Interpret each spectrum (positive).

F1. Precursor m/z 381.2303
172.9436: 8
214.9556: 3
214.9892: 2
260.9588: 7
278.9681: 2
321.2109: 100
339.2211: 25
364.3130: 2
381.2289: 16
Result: Formula candidates: C18H37O6S+, score 0.34. Neutral losses: C2H2O to 339.2211, C2H4O2 to 321.2109. It comes off at 2.6 min.

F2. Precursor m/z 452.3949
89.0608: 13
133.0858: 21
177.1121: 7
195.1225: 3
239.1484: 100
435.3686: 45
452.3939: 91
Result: C24H54NO6+; most likely C24H50O6 as [M+NH4]+. No structure assigned. It comes off at 2.6 min.

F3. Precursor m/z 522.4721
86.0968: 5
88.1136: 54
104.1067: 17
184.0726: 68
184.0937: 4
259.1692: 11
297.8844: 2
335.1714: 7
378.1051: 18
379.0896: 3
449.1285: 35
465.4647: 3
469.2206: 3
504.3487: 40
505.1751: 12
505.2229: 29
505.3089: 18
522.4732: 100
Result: Low-mass fragments fit 104.1067 C5H14NO+, 86.0968 C5H12N+. Commonly read as 104.1067 (choline), though other structures fit. It comes off at 2.6 min.

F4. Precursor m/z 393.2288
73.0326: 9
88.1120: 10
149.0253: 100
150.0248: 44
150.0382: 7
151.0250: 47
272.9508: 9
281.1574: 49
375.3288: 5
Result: Ion formula probably C22H33O6+. A better scan would help confirm this. It comes off at 3.1 min.

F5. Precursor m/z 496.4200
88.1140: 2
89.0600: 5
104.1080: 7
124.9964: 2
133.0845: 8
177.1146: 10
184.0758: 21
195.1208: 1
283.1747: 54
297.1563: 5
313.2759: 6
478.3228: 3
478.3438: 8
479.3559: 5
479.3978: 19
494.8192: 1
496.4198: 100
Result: Low-mass fragments fit 104.1080 C5H14NO+, 89.0600 C4H9O2+. It comes off at 3.1 min.

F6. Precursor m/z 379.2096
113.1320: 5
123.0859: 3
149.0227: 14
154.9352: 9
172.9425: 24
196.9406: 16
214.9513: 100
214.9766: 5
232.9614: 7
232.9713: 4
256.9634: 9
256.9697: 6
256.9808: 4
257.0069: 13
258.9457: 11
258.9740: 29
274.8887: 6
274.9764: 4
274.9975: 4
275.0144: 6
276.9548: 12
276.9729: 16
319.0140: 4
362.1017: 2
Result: Ion formula probably C21H31O6+. A better scan would help confirm this. Much of the strong signal is not assigned to this ion. It comes off at 3.1 min.

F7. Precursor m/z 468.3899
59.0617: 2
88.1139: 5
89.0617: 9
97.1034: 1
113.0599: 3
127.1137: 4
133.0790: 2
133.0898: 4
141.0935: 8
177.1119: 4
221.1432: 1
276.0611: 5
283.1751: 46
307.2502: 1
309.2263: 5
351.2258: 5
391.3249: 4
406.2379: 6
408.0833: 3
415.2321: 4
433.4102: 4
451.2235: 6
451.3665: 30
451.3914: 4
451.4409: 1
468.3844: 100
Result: Neutral losses: NH3 to 451.3665. Low-mass fragments fit 113.0599 C6H9O2+. It comes off at 3.3 min.

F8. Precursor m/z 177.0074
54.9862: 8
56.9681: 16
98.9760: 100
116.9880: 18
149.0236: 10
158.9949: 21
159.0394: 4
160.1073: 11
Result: Reads as metal adduct ion. Estimated probability 0.59. It comes off at 3.4 min.

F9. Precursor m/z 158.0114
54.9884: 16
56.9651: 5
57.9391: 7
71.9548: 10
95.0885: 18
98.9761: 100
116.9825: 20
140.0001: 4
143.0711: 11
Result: Reads as inorganic or metal-containing ion. Estimated probability 0.80. It comes off at 3.5 min.

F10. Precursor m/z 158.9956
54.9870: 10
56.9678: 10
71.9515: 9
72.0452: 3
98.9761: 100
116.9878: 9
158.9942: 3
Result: Reads as inorganic or metal-containing ion. Estimated probability 0.80. It comes off at 3.5 min.

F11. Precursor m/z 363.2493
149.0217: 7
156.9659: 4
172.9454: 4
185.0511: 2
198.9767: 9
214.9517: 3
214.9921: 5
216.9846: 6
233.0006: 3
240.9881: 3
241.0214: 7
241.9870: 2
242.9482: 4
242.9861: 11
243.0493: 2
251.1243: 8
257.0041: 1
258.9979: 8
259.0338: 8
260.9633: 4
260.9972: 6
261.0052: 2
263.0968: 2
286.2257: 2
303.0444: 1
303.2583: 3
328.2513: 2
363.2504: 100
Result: Ion formula probably C20H36NaO4+. A better scan would help confirm this. It comes off at 3.6 min.

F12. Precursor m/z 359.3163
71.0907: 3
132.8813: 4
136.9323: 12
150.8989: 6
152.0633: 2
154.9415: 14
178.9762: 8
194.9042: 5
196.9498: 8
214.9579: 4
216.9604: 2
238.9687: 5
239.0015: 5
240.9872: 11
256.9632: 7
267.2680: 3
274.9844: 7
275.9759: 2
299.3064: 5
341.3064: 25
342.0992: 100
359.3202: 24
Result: Ion formula probably C21H43O4+. Much of the strong signal is not assigned to this ion. It comes off at 3.8 min.

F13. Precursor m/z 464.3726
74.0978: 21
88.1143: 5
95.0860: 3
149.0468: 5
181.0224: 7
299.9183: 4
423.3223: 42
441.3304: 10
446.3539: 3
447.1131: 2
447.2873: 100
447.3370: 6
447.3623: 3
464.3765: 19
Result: Ion formula probably C28H50NO4+. A better scan would help confirm this. Much of the strong signal is not assigned to this ion. It comes off at 3.8 min.

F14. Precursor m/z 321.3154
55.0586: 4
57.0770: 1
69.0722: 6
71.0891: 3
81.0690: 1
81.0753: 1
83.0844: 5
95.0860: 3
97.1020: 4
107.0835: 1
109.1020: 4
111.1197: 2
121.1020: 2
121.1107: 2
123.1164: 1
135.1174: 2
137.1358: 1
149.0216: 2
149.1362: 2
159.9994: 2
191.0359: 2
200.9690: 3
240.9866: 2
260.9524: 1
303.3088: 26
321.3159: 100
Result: The ion is C22H41O+. It comes off at 4.6 min.

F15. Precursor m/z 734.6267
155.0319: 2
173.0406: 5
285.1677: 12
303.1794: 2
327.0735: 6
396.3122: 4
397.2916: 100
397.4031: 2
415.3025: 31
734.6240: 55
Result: Formula candidates: C43H85NNaO6+, score 0.10. It comes off at 4.6 min.

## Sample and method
This injection: method: reversed phase LC-QTOF; run type: pooled QC
Study: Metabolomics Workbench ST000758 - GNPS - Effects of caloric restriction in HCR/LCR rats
